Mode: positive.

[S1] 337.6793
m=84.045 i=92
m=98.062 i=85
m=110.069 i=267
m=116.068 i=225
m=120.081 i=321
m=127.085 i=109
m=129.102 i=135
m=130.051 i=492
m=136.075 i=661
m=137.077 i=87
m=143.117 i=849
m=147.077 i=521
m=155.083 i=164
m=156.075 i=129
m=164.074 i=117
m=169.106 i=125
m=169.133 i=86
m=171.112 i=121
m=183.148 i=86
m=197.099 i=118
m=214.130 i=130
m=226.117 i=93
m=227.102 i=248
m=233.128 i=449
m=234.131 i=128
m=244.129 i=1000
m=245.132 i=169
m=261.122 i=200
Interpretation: By mass alone: 98.062 C5H8NO+. No formula scored well. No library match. tR 183 s.

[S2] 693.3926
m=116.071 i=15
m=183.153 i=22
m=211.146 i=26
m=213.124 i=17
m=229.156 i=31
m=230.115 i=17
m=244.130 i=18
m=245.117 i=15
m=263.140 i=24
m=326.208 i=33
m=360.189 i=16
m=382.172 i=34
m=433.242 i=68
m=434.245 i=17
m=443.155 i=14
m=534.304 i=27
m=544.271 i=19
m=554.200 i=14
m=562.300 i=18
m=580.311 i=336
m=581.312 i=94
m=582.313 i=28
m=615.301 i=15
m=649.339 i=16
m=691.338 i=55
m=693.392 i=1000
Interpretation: C35H54N6NaO7+; most likely C35H54N6O7 as [M+Na]+. No structure assigned. Another ion of the same compound would help confirm this. Estimated probability 0.83. tR 247 s.
Annotated peaks: 116.071 C5H10NO2+ | 649.339 C32H46N6NaO7+ loss of C3H8 | 693.392 precursor

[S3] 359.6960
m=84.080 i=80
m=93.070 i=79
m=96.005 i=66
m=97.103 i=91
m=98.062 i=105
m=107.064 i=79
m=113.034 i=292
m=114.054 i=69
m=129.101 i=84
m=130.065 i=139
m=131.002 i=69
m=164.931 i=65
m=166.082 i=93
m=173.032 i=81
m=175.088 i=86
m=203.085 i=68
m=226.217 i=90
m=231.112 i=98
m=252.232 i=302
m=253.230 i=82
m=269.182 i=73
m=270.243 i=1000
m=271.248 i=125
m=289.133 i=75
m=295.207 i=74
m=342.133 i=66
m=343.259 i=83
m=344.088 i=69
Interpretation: By mass alone: 97.103 C7H13+, 84.080 C5H10N+. No formula scored well. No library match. tR 284 s.

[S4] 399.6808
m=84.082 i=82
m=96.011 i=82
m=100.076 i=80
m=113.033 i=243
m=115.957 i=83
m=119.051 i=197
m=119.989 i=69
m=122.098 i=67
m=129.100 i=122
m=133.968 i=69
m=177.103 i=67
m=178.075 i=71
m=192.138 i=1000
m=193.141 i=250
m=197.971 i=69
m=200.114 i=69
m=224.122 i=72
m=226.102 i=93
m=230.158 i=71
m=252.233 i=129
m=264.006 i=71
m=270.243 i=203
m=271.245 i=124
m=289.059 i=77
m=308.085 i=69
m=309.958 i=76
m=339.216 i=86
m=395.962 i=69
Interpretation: By mass alone: 122.098 C8H12N+, 113.033 C4H5N2O2+, 84.082 C5H10N+. No formula scored well. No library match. tR 292 s.

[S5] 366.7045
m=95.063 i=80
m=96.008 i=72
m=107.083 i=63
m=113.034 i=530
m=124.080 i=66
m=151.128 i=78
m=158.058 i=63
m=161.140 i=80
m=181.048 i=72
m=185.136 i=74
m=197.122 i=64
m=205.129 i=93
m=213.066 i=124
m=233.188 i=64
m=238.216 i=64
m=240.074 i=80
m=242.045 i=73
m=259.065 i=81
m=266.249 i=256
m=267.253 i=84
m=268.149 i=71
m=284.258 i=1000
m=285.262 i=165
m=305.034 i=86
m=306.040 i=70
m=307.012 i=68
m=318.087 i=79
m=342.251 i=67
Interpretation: By mass alone: 161.140 C6H17N4O+. No formula scored well. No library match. tR 302 s.

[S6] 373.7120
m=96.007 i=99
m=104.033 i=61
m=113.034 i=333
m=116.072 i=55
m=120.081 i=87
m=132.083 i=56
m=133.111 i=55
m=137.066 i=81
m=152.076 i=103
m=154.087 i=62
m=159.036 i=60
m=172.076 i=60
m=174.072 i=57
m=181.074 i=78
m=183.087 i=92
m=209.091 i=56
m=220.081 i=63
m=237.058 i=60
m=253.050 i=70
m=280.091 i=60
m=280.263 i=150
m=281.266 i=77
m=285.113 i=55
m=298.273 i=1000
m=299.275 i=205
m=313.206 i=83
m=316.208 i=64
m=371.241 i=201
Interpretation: By mass alone: 116.072 C5H10NO2+, 104.033 C3H6NO3+. No formula scored well. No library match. tR 312 s.

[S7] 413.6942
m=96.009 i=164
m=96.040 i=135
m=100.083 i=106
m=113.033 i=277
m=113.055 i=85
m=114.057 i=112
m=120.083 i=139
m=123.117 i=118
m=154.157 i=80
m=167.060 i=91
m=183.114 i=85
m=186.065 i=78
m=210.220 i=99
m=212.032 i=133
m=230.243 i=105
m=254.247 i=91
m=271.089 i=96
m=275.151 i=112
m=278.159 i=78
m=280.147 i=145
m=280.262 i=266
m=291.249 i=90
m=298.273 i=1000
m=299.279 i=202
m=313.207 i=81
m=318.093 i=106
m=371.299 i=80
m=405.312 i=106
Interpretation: By mass alone: 114.057 C5H8NO2+, 113.033 C4H5N2O2+, 96.009 C4H2NO2+. No formula scored well. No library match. tR 320 s.

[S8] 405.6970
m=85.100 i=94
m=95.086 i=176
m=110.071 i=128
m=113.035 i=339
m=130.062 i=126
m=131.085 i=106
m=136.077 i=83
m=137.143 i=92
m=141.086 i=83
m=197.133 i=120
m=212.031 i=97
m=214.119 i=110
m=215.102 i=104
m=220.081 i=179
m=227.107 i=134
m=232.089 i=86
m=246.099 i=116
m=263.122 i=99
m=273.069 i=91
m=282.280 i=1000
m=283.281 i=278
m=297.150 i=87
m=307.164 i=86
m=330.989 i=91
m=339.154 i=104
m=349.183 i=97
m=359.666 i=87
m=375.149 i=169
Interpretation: By mass alone: 85.100 C6H13+. No formula scored well. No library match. tR 331 s.

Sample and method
Source given for the study: environmental samples
Mass spectrometer: maXis
Preparation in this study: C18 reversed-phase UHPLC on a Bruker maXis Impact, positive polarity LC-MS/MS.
Material: bacterial isolate
Setting: cave
Project: Cave Bacteria Metabolic Profiling
MassIVE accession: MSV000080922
